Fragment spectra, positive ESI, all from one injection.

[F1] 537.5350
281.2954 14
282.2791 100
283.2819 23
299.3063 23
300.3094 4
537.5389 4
[M+H]+ of C34H68N2O2; a weak lead is N-[2-(hexadecanoylamino)ethyl]hexadecanamide, CCCCCCCCCCCCCCCC(=O)NCCNC(=O)CCCCCCCCCCCCCCC or something close to it. Class: Fatty Acyls. Estimated probability 0.68. RT = 11.9 min.
Fragment ions: 537.5389: C34H69N2O2+ precursor; 299.3063: C18H39N2O+; 282.2791: C18H36NO+; 281.2954: C18H37N2+
Structure candidates for C34H68N2O2 [M+H]+, most likely first: N-[2-(hexadecanoylamino)ethyl]hexadecanamide, CCCCCCCCCCCCCCCC(=O)NCCNC(=O)CCCCCCCCCCCCCCC: 68%; not listed: 32%

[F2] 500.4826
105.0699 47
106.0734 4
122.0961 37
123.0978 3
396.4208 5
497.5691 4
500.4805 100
Ranked ion formulas (unconfirmed): C34H62NO+, score 0.88. The first would be C34H61NO as [M+H]+. Assuming C34H62NO+: fragments: 396.4208 C26H54NO+, 122.0961 C8H12N+, 105.0699 C8H9+. RT = 12.2 min

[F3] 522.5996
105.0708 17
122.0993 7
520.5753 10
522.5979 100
Tentative composition C36H76N+. A better scan would help confirm this. RT = 12.3 min

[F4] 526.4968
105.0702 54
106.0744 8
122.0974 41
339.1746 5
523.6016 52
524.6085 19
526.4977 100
Likely formula C36H63NO ([M+H]+, ion C36H64NO+). Estimated probability 0.84. RT = 12.3 min.
Fragment ions: 526.4977: C36H64NO+ precursor; 122.0974: C8H12N+; 105.0702: C8H9+

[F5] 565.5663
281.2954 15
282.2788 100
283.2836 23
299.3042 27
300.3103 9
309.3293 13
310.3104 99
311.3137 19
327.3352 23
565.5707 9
Tentative composition C36H73N2O2+. This spectrum alone may not be enough to confirm it. Estimated probability 0.83. RT = 13.1 min.
Fragment ions: 565.5707: C36H73N2O2+ precursor; 310.3104: C20H40NO+; 282.2788: C18H36NO+; 281.2954: C18H37N2+
Structure candidates for C36H72N2O2 [M+H]+, most likely first: N-[2-(hexadecanoylamino)ethyl]octadecanamide, CCCCCCCCCCCCCCCCCC(=O)NCCNC(=O)CCCCCCCCCCCCCCC: 11%; CCCCCCCCCCCCCCCC(=O)NCCN(CC)C(=O)CCCCCCCCCCCCCCC (in silico): 5%; not listed: 84%

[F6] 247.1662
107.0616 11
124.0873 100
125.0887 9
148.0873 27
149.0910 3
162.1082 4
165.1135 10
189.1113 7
Tentative composition C12H19N6+. Estimated probability 0.74. RT = 13.2 min.
Fragment ions: 165.1135: C8H13N4+ (loss of C4H6N2); 148.0873: C8H10N3+ (loss of C4H9N3); 124.0873: C6H10N3+; 107.0616: C6H7N2+

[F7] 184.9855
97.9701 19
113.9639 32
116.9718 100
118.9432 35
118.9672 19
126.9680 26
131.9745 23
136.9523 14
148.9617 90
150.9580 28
Reads as inorganic or metal-containing ion. Estimated probability 0.80. RT = 13.3 min

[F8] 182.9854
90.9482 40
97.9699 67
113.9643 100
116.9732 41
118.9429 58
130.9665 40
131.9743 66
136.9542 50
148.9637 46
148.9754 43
Reads as inorganic or metal-containing ion. Estimated probability 0.80. RT = 13.4 min

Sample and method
Source given for the study: food metagenome
Instrument: maXis
This injection: extract: ethanol-water; material: food; method: C18 reverse phase, positive ESI, maXis Impact HD
Project: GFOP - Food - Plate1-26;28
